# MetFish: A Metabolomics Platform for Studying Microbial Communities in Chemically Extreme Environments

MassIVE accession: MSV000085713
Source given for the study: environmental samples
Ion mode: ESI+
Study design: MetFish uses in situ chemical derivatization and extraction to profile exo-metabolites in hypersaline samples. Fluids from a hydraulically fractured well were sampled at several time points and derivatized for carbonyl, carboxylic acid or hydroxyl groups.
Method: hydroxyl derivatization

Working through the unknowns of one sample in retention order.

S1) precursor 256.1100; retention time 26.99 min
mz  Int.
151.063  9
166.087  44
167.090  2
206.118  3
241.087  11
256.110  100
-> Best ion formula, uncertain: C13H19ClNO2+.
Peak formulas, by exact mass: 256.110 = C13H19ClNO2+ (precursor); 241.087 = C12H16ClNO2+•; 206.118 = C12H16NO2+ (loss of CH3Cl); 166.087 = C9H12NO2+ (loss of C4H7Cl); 151.063 = C8H9NO2+•
Structure candidates for C13H18ClNO2 [M+H]+, most likely first: CN(C)c1ccc(C(=O)OCCCCCl)cc1 (in silico) 0.14; something else 0.86

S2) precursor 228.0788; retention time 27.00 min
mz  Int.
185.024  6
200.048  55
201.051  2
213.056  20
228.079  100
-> Likely formula C11H14ClNO2 ([M+H]+, ion C11H15ClNO2+).
Peak formulas, by exact mass: 228.079 = C11H15ClNO2+ (precursor); 213.056 = C10H12ClNO2+•; 200.048 = C9H11ClNO2+ (loss of C2H4); 185.024 = C8H8ClNO2+•
Structure candidates for C11H14ClNO2 [M+H]+, most likely first: ethyl 3-chloro-4-(dimethylamino)benzoate, CCOC(=O)c1ccc(N(C)C)c(Cl)c1 0.12; ethyl 3-chloro-5-(dimethylamino)benzoate, CCOC(=O)c1cc(Cl)cc(N(C)C)c1 0.08; ethyl 2-chloro-4-(dimethylamino)benzoate, CCOC(=O)c1ccc(N(C)C)cc1Cl 0.03; something else 0.77

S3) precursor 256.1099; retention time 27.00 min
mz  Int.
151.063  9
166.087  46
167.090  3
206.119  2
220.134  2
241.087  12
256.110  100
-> Best ion formula, uncertain: C13H19ClNO2+.
Peak formulas, by exact mass: 256.110 = C13H19ClNO2+ (precursor); 241.087 = C12H16ClNO2+•; 220.134 = C13H18NO2+ (loss of HCl); 206.119 = C12H16NO2+ (loss of CH3Cl); 166.087 = C9H12NO2+ (loss of C4H7Cl); 151.063 = C8H9NO2+•
Structure candidates for C13H18ClNO2 [M+H]+, most likely first: CN(C)c1ccc(C(=O)OCCCCCl)cc1 (in silico) 0.14; something else 0.86

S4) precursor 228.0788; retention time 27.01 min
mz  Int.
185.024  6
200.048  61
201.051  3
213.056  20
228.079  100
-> Likely formula C11H14ClNO2 ([M+H]+, ion C11H15ClNO2+).
Peak formulas, by exact mass: 228.079 = C11H15ClNO2+ (precursor); 213.056 = C10H12ClNO2+•; 200.048 = C9H11ClNO2+ (loss of C2H4)
Structure candidates for C11H14ClNO2 [M+H]+, most likely first: ethyl 3-chloro-4-(dimethylamino)benzoate, CCOC(=O)c1ccc(N(C)C)c(Cl)c1 0.12; ethyl 3-chloro-5-(dimethylamino)benzoate, CCOC(=O)c1cc(Cl)cc(N(C)C)c1 0.08; ethyl 2-chloro-4-(dimethylamino)benzoate, CCOC(=O)c1ccc(N(C)C)cc1Cl 0.03; something else 0.77

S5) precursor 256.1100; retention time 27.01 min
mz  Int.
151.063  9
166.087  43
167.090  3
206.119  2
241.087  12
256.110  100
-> Best ion formula, uncertain: C13H19ClNO2+.
Peak formulas, by exact mass: 256.110 = C13H19ClNO2+ (precursor); 241.087 = C12H16ClNO2+•; 206.119 = C12H16NO2+ (loss of CH3Cl); 166.087 = C9H12NO2+ (loss of C4H7Cl); 151.063 = C8H9NO2+•
Structure candidates for C13H18ClNO2 [M+H]+, most likely first: CN(C)c1ccc(C(=O)OCCCCCl)cc1 (in silico) 0.14; something else 0.86

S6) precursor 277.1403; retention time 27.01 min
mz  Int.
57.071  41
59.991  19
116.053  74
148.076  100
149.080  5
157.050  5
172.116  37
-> Likely formula C12H24N2OS2 ([M+H]+, ion C12H25N2OS2+). This scan alone may not settle the call.
Peak formulas, by exact mass: 172.116 = C9H18NS+; 148.076 = C9H10NO+; 116.053 = C5H10NS+; 59.991 = CH2NS+; 57.071 = C4H9+

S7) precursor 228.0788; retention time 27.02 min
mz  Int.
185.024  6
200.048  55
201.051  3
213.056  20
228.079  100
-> Likely formula C11H14ClNO2 ([M+H]+, ion C11H15ClNO2+).
Peak formulas, by exact mass: 228.079 = C11H15ClNO2+ (precursor); 213.056 = C10H12ClNO2+•; 200.048 = C9H11ClNO2+ (loss of C2H4); 185.024 = C8H8ClNO2+•
Structure candidates for C11H14ClNO2 [M+H]+, most likely first: ethyl 3-chloro-4-(dimethylamino)benzoate, CCOC(=O)c1ccc(N(C)C)c(Cl)c1 0.12; ethyl 3-chloro-5-(dimethylamino)benzoate, CCOC(=O)c1cc(Cl)cc(N(C)C)c1 0.08; ethyl 2-chloro-4-(dimethylamino)benzoate, CCOC(=O)c1ccc(N(C)C)cc1Cl 0.03; something else 0.77

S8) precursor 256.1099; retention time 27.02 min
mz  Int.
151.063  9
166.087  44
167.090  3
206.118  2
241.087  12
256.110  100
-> Best ion formula, uncertain: C13H19ClNO2+.
Peak formulas, by exact mass: 256.110 = C13H19ClNO2+ (precursor); 241.087 = C12H16ClNO2+•; 206.118 = C12H16NO2+ (loss of CH3Cl); 166.087 = C9H12NO2+ (loss of C4H7Cl); 151.063 = C8H9NO2+•
Structure candidates for C13H18ClNO2 [M+H]+, most likely first: CN(C)c1ccc(C(=O)OCCCCCl)cc1 (in silico) 0.14; something else 0.86

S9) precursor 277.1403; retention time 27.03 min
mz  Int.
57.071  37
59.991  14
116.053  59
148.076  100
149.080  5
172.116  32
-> Likely formula C12H24N2OS2 ([M+H]+, ion C12H25N2OS2+). This scan alone may not settle the call.
Peak formulas, by exact mass: 172.116 = C9H18NS+; 148.076 = C9H10NO+; 116.053 = C5H10NS+; 59.991 = CH2NS+; 57.071 = C4H9+

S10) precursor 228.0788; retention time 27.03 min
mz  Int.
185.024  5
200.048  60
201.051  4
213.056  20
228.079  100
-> Likely formula C11H14ClNO2 ([M+H]+, ion C11H15ClNO2+).
Peak formulas, by exact mass: 228.079 = C11H15ClNO2+ (precursor); 213.056 = C10H12ClNO2+•; 200.048 = C9H11ClNO2+ (loss of C2H4)
Structure candidates for C11H14ClNO2 [M+H]+, most likely first: ethyl 3-chloro-4-(dimethylamino)benzoate, CCOC(=O)c1ccc(N(C)C)c(Cl)c1 0.12; ethyl 3-chloro-5-(dimethylamino)benzoate, CCOC(=O)c1cc(Cl)cc(N(C)C)c1 0.08; ethyl 2-chloro-4-(dimethylamino)benzoate, CCOC(=O)c1ccc(N(C)C)cc1Cl 0.03; something else 0.77

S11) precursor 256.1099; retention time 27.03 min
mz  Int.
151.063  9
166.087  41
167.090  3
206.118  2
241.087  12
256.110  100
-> Best ion formula, uncertain: C13H19ClNO2+.
Peak formulas, by exact mass: 256.110 = C13H19ClNO2+ (precursor); 241.087 = C12H16ClNO2+•; 206.118 = C12H16NO2+ (loss of CH3Cl); 166.087 = C9H12NO2+ (loss of C4H7Cl); 151.063 = C8H9NO2+•
Structure candidates for C13H18ClNO2 [M+H]+, most likely first: CN(C)c1ccc(C(=O)OCCCCCl)cc1 (in silico) 0.14; something else 0.86

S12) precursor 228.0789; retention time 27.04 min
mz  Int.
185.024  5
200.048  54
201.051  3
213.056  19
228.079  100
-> Likely formula C11H14ClNO2 ([M+H]+, ion C11H15ClNO2+).
Peak formulas, by exact mass: 228.079 = C11H15ClNO2+ (precursor); 213.056 = C10H12ClNO2+•; 200.048 = C9H11ClNO2+ (loss of C2H4)
Structure candidates for C11H14ClNO2 [M+H]+, most likely first: ethyl 3-chloro-4-(dimethylamino)benzoate, CCOC(=O)c1ccc(N(C)C)c(Cl)c1 0.12; ethyl 3-chloro-5-(dimethylamino)benzoate, CCOC(=O)c1cc(Cl)cc(N(C)C)c1 0.08; ethyl 2-chloro-4-(dimethylamino)benzoate, CCOC(=O)c1ccc(N(C)C)cc1Cl 0.03; something else 0.77

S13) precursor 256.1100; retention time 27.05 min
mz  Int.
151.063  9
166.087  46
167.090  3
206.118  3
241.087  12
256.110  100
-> Best ion formula, uncertain: C13H19ClNO2+.
Peak formulas, by exact mass: 256.110 = C13H19ClNO2+ (precursor); 241.087 = C12H16ClNO2+•; 206.118 = C12H16NO2+ (loss of CH3Cl); 166.087 = C9H12NO2+ (loss of C4H7Cl); 151.063 = C8H9NO2+•
Structure candidates for C13H18ClNO2 [M+H]+, most likely first: CN(C)c1ccc(C(=O)OCCCCCl)cc1 (in silico) 0.14; something else 0.86

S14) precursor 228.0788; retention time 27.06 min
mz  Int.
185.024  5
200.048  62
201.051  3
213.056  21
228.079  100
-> Likely formula C11H14ClNO2 ([M+H]+, ion C11H15ClNO2+).
Peak formulas, by exact mass: 228.079 = C11H15ClNO2+ (precursor); 213.056 = C10H12ClNO2+•; 200.048 = C9H11ClNO2+ (loss of C2H4)
Structure candidates for C11H14ClNO2 [M+H]+, most likely first: ethyl 3-chloro-4-(dimethylamino)benzoate, CCOC(=O)c1ccc(N(C)C)c(Cl)c1 0.12; ethyl 3-chloro-5-(dimethylamino)benzoate, CCOC(=O)c1cc(Cl)cc(N(C)C)c1 0.08; ethyl 2-chloro-4-(dimethylamino)benzoate, CCOC(=O)c1ccc(N(C)C)cc1Cl 0.03; something else 0.77

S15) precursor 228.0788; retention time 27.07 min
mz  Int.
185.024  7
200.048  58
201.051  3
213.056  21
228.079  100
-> Likely formula C11H14ClNO2 ([M+H]+, ion C11H15ClNO2+).
Peak formulas, by exact mass: 228.079 = C11H15ClNO2+ (precursor); 213.056 = C10H12ClNO2+•; 200.048 = C9H11ClNO2+ (loss of C2H4); 185.024 = C8H8ClNO2+•
Structure candidates for C11H14ClNO2 [M+H]+, most likely first: ethyl 3-chloro-4-(dimethylamino)benzoate, CCOC(=O)c1ccc(N(C)C)c(Cl)c1 0.12; ethyl 3-chloro-5-(dimethylamino)benzoate, CCOC(=O)c1cc(Cl)cc(N(C)C)c1 0.08; ethyl 2-chloro-4-(dimethylamino)benzoate, CCOC(=O)c1ccc(N(C)C)cc1Cl 0.03; something else 0.77

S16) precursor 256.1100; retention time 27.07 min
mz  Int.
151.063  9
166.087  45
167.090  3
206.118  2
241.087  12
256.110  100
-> Best ion formula, uncertain: C13H19ClNO2+.
Peak formulas, by exact mass: 256.110 = C13H19ClNO2+ (precursor); 241.087 = C12H16ClNO2+•; 206.118 = C12H16NO2+ (loss of CH3Cl); 166.087 = C9H12NO2+ (loss of C4H7Cl); 151.063 = C8H9NO2+•
Structure candidates for C13H18ClNO2 [M+H]+, most likely first: CN(C)c1ccc(C(=O)OCCCCCl)cc1 (in silico) 0.14; something else 0.86

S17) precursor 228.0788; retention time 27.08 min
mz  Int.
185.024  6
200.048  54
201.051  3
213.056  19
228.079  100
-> Likely formula C11H14ClNO2 ([M+H]+, ion C11H15ClNO2+).
Peak formulas, by exact mass: 228.079 = C11H15ClNO2+ (precursor); 213.056 = C10H12ClNO2+•; 200.048 = C9H11ClNO2+ (loss of C2H4); 185.024 = C8H8ClNO2+•
Structure candidates for C11H14ClNO2 [M+H]+, most likely first: ethyl 3-chloro-4-(dimethylamino)benzoate, CCOC(=O)c1ccc(N(C)C)c(Cl)c1 0.12; ethyl 3-chloro-5-(dimethylamino)benzoate, CCOC(=O)c1cc(Cl)cc(N(C)C)c1 0.08; ethyl 2-chloro-4-(dimethylamino)benzoate, CCOC(=O)c1ccc(N(C)C)cc1Cl 0.03; something else 0.77

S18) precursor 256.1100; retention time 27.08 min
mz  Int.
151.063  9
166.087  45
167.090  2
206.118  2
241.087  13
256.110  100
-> Best ion formula, uncertain: C13H19ClNO2+.
Peak formulas, by exact mass: 256.110 = C13H19ClNO2+ (precursor); 241.087 = C12H16ClNO2+•; 206.118 = C12H16NO2+ (loss of CH3Cl); 166.087 = C9H12NO2+ (loss of C4H7Cl); 151.063 = C8H9NO2+•
Structure candidates for C13H18ClNO2 [M+H]+, most likely first: CN(C)c1ccc(C(=O)OCCCCCl)cc1 (in silico) 0.14; something else 0.86

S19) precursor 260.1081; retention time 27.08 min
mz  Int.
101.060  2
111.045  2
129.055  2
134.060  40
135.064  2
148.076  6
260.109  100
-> Fragments with one fitting formula: 129.055 C6H9O3+, 111.045 C6H7O2+.

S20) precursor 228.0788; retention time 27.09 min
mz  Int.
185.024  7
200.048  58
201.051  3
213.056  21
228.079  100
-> Likely formula C11H14ClNO2 ([M+H]+, ion C11H15ClNO2+).
Peak formulas, by exact mass: 228.079 = C11H15ClNO2+ (precursor); 213.056 = C10H12ClNO2+•; 200.048 = C9H11ClNO2+ (loss of C2H4); 185.024 = C8H8ClNO2+•
Structure candidates for C11H14ClNO2 [M+H]+, most likely first: ethyl 3-chloro-4-(dimethylamino)benzoate, CCOC(=O)c1ccc(N(C)C)c(Cl)c1 0.12; ethyl 3-chloro-5-(dimethylamino)benzoate, CCOC(=O)c1cc(Cl)cc(N(C)C)c1 0.08; ethyl 2-chloro-4-(dimethylamino)benzoate, CCOC(=O)c1ccc(N(C)C)cc1Cl 0.03; something else 0.77

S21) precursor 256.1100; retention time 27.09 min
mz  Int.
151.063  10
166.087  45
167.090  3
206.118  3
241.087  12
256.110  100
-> Best ion formula, uncertain: C13H19ClNO2+.
Peak formulas, by exact mass: 256.110 = C13H19ClNO2+ (precursor); 241.087 = C12H16ClNO2+•; 206.118 = C12H16NO2+ (loss of CH3Cl); 166.087 = C9H12NO2+ (loss of C4H7Cl); 151.063 = C8H9NO2+•
Structure candidates for C13H18ClNO2 [M+H]+, most likely first: CN(C)c1ccc(C(=O)OCCCCCl)cc1 (in silico) 0.14; something else 0.86

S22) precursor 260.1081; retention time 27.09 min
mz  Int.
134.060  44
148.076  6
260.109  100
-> No confident match or formula.

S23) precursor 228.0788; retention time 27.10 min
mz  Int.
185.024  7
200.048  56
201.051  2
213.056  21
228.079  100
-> Likely formula C11H14ClNO2 ([M+H]+, ion C11H15ClNO2+).
Peak formulas, by exact mass: 228.079 = C11H15ClNO2+ (precursor); 213.056 = C10H12ClNO2+•; 200.048 = C9H11ClNO2+ (loss of C2H4); 185.024 = C8H8ClNO2+•
Structure candidates for C11H14ClNO2 [M+H]+, most likely first: ethyl 3-chloro-4-(dimethylamino)benzoate, CCOC(=O)c1ccc(N(C)C)c(Cl)c1 0.12; ethyl 3-chloro-5-(dimethylamino)benzoate, CCOC(=O)c1cc(Cl)cc(N(C)C)c1 0.08; ethyl 2-chloro-4-(dimethylamino)benzoate, CCOC(=O)c1ccc(N(C)C)cc1Cl 0.03; something else 0.77

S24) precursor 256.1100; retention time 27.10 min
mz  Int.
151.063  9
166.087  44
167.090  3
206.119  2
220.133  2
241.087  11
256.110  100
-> Best ion formula, uncertain: C13H19ClNO2+.
Peak formulas, by exact mass: 256.110 = C13H19ClNO2+ (precursor); 206.119 = C12H16NO2+ (loss of CH3Cl); 166.087 = C9H12NO2+ (loss of C4H7Cl); 151.063 = C8H9NO2+•
Structure candidates for C13H18ClNO2 [M+H]+, most likely first: CN(C)c1ccc(C(=O)OCCCCCl)cc1 (in silico) 0.14; something else 0.86

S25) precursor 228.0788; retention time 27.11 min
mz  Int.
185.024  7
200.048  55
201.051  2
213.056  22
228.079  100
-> Likely formula C11H14ClNO2 ([M+H]+, ion C11H15ClNO2+).
Peak formulas, by exact mass: 228.079 = C11H15ClNO2+ (precursor); 213.056 = C10H12ClNO2+•; 200.048 = C9H11ClNO2+ (loss of C2H4); 185.024 = C8H8ClNO2+•
Structure candidates for C11H14ClNO2 [M+H]+, most likely first: ethyl 3-chloro-4-(dimethylamino)benzoate, CCOC(=O)c1ccc(N(C)C)c(Cl)c1 0.12; ethyl 3-chloro-5-(dimethylamino)benzoate, CCOC(=O)c1cc(Cl)cc(N(C)C)c1 0.08; ethyl 2-chloro-4-(dimethylamino)benzoate, CCOC(=O)c1ccc(N(C)C)cc1Cl 0.03; something else 0.77

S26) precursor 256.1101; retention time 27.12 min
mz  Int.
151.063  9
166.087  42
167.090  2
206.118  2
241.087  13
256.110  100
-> Best ion formula, uncertain: C13H19ClNO2+.
Peak formulas, by exact mass: 256.110 = C13H19ClNO2+ (precursor); 241.087 = C12H16ClNO2+•; 206.118 = C12H16NO2+ (loss of CH3Cl); 166.087 = C9H12NO2+ (loss of C4H7Cl); 151.063 = C8H9NO2+•
Structure candidates for C13H18ClNO2 [M+H]+, most likely first: CN(C)c1ccc(C(=O)OCCCCCl)cc1 (in silico) 0.14; something else 0.86

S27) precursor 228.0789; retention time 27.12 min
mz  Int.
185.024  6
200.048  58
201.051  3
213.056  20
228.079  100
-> Likely formula C11H14ClNO2 ([M+H]+, ion C11H15ClNO2+).
Peak formulas, by exact mass: 228.079 = C11H15ClNO2+ (precursor); 213.056 = C10H12ClNO2+•; 200.048 = C9H11ClNO2+ (loss of C2H4)
Structure candidates for C11H14ClNO2 [M+H]+, most likely first: ethyl 3-chloro-4-(dimethylamino)benzoate, CCOC(=O)c1ccc(N(C)C)c(Cl)c1 0.12; ethyl 3-chloro-5-(dimethylamino)benzoate, CCOC(=O)c1cc(Cl)cc(N(C)C)c1 0.08; ethyl 2-chloro-4-(dimethylamino)benzoate, CCOC(=O)c1ccc(N(C)C)cc1Cl 0.03; something else 0.77

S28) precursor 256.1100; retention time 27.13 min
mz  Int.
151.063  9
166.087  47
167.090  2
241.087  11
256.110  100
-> Best ion formula, uncertain: C13H19ClNO2+.
Peak formulas, by exact mass: 256.110 = C13H19ClNO2+ (precursor); 241.087 = C12H16ClNO2+•; 166.087 = C9H12NO2+ (loss of C4H7Cl); 151.063 = C8H9NO2+•
Structure candidates for C13H18ClNO2 [M+H]+, most likely first: CN(C)c1ccc(C(=O)OCCCCCl)cc1 (in silico) 0.14; something else 0.86

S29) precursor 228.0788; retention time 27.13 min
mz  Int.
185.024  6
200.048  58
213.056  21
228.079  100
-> Likely formula C11H14ClNO2 ([M+H]+, ion C11H15ClNO2+).
Peak formulas, by exact mass: 228.079 = C11H15ClNO2+ (precursor); 213.056 = C10H12ClNO2+•; 200.048 = C9H11ClNO2+ (loss of C2H4); 185.024 = C8H8ClNO2+•
Structure candidates for C11H14ClNO2 [M+H]+, most likely first: ethyl 3-chloro-4-(dimethylamino)benzoate, CCOC(=O)c1ccc(N(C)C)c(Cl)c1 0.12; ethyl 3-chloro-5-(dimethylamino)benzoate, CCOC(=O)c1cc(Cl)cc(N(C)C)c1 0.08; ethyl 2-chloro-4-(dimethylamino)benzoate, CCOC(=O)c1ccc(N(C)C)cc1Cl 0.03; something else 0.77
